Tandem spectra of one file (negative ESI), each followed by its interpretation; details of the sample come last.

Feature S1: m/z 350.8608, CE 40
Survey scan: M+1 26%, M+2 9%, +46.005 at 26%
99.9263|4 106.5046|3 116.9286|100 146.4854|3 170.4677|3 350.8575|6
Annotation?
Likely inorganic or metal-containing ion. This scan alone may not settle the call. Estimated probability 0.78. Retention 493 s.

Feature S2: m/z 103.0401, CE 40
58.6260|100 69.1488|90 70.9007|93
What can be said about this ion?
Best ion formula, uncertain: C4H7O3-. This ion alone may not settle the call. Some main peaks are unassigned, so the spectrum may be mixed. Retention 494 s.

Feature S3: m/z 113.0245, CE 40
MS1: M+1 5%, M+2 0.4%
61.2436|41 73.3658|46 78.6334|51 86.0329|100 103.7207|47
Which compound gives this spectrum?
Ion formula C5H5O3-; adduct and structure open. This scan alone may not settle the call. Some main peaks are unassigned, so the spectrum may be mixed. Retention 502 s.

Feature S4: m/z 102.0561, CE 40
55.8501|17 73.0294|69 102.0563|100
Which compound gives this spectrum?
Likely 3-aminoisobutanoic acid, CC(CN)C(=O)O (C4H9NO2, [M-H]-). This scan alone may not settle the call. Estimated probability 0.80. Retention 506 s.
Structure candidates for C4H9NO2 [M-H]-, most likely first: 3-aminoisobutanoic acid, CC(CN)C(=O)O 80%; none of these 20%
Fragment ions: 73.0294 = C3H5O2- (CH3N lost); 102.0563 = C4H8NO2- precursor

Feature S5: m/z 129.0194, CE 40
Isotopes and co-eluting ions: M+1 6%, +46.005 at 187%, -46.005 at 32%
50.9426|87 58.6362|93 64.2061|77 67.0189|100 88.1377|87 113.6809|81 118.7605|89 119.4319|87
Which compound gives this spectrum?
Ion formula C5H5O4-; adduct and structure open. Possibly formed in the source. Some main peaks are unassigned, so the spectrum may be mixed. Retention 507 s.

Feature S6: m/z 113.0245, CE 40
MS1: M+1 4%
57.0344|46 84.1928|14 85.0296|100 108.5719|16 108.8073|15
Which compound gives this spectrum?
Likely formula C5H6O3 ([M-H]-, ion C5H5O3-). Estimated probability 0.98. Retention 509 s.
Structure candidates for C5H6O3 [M-H]-, most likely first: CC1=C(O)C(=O)CO1 31%; 3-hydroxy-2-oxopent-3-enal, CC=C(O)C(=O)C=O 5%; 5-hydroxy-2-oxopent-3-enal, O=CC(=O)C=CCO 4%; CC1=COC(O)C1=O (in silico) 3%; none of these 57%
Fragment ions: 57.0344 = C3H5O- (C2O2 lost); 85.0296 = C4H5O2- (CO lost)

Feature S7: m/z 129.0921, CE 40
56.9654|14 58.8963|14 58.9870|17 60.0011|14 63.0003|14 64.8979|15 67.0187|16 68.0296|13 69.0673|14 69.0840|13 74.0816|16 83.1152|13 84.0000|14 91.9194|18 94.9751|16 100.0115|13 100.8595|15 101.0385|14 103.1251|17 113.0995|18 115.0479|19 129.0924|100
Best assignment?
Best ion formula, uncertain: C7H13O2-. Some main peaks are unassigned, so the spectrum may be mixed. The spectrum may be mixed. Retention 510 s.

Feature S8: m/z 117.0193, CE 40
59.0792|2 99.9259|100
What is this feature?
Best ion formula, uncertain: C4H5O4-. This ion alone may not settle the call. The spectrum may be mixed. Retention 511 s.

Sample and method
MS platform: Thermo Q Exactive HF-X Orbitrap
Run type: pooled QC
Method: negative ion data-dependent MS/MS
This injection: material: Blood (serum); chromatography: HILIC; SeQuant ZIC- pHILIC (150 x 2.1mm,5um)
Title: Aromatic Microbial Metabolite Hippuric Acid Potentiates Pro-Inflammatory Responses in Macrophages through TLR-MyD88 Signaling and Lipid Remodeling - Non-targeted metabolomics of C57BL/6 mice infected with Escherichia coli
